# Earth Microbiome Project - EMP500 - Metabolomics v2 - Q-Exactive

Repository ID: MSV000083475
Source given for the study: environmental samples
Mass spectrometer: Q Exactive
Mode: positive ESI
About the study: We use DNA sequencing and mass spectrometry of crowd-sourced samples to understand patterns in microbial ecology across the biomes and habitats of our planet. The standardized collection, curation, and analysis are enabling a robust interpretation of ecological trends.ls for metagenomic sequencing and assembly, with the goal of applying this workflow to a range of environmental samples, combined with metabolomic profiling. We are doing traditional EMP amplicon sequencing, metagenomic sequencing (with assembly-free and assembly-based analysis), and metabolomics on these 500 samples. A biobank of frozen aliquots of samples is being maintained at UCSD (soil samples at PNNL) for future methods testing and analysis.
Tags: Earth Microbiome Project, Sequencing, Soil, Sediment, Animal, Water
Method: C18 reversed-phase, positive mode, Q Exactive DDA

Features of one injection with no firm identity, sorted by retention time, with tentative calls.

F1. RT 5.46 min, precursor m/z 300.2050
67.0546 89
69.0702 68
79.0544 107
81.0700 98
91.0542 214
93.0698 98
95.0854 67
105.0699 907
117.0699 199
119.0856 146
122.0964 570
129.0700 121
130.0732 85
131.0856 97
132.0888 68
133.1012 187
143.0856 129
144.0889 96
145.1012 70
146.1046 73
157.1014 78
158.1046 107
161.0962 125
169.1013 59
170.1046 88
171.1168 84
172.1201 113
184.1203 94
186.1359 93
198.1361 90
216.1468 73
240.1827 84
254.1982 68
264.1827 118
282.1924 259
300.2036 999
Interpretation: Tentative composition C20H27O2+. What was isolated is the M+1 isotope of that ion. Confidence 0.58.

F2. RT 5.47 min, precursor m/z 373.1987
79.0544 31 "C6H7+"
81.0700 73 "C6H9+"
93.0698 60 "C7H9+"
95.0854 72 "C7H11+"
105.0699 60 "C8H9+"
107.0855 73 "C8H11+"
109.1012 45 "C8H13+"
119.0855 60 "C9H11+"
121.1011 49 "C9H13+"
131.0855 43
133.1011 56
135.1167 37 "C10H15+"
143.0856 30 "C11H11+"
145.1011 180
147.1168 69 "C11H15+"
149.1324 57 "C11H17+"
157.1012 36 "C12H13+"
159.1168 71 "C12H15+"
161.1322 50 "C12H17+"
171.1165 31 "C13H15+"
173.1326 40 "C13H17+"
185.1323 33 "C14H17+"
187.1480 30 "C14H19+"
199.1480 72 "C15H19+"
201.1634 32 "C15H21+"
213.1637 60 "C16H21+"
215.1790 32 "C16H23+"
227.1793 38 "C17H23+"
245.1147 430 "C13H18NaO3+"
247.1693 29 "C16H23O2+"
255.1744 37 "C18H23O+"
309.2573 159
319.2418 55
337.2524 126
355.2629 430
373.1984 999 "precursor"
Interpretation: C20H30NaO5+; most likely C20H30O5 as [M+Na]+. No structure assigned. Confidence 0.89.
Chance of each structure for C20H30O5 [M+Na]+: O=C1OC(CO)(COC(=O)C2CCCCC2)CC1=CC1CCCCC1, p=10%; other, p=90%

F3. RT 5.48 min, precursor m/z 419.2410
57.0340 30 "C3H5O+"
67.0546 29 "C5H7+"
69.0700 20 "C5H9+"
79.0544 32 "C6H7+"
81.0700 38 "C6H9+"
88.1121 18
91.0542 25 "C7H7+"
93.0698 30 "C7H9+"
95.0490 21 "C6H7O+"
95.0855 30 "C7H11+"
105.0698 99 "C8H9+"
106.0731 20
107.0490 15 "C7H7O+"
107.0854 28 "C8H11+"
109.0647 72 "C7H9O+"
109.1009 22 "C8H13+"
117.0697 20 "C9H9+"
119.0854 20 "C9H11+"
121.1010 16 "C9H13+"
131.0858 24
133.0645 19 "C9H9O+"
133.1009 20
137.0597 30 "C8H9O2+"
145.1011 20
157.1009 15 "C12H13+"
161.0958 19 "C11H13O+"
232.2060 87
233.2093 125
253.1050 15 "C11H18NaO5+"
279.1204 21 "C13H20NaO5+"
291.2145 16
357.2401 379 "C21H34NaO3+"
401.2303 83 "C22H34NaO5+"
419.2403 999 "precursor"
Interpretation: Tentative composition C22H36NaO6+. Confidence 0.55.
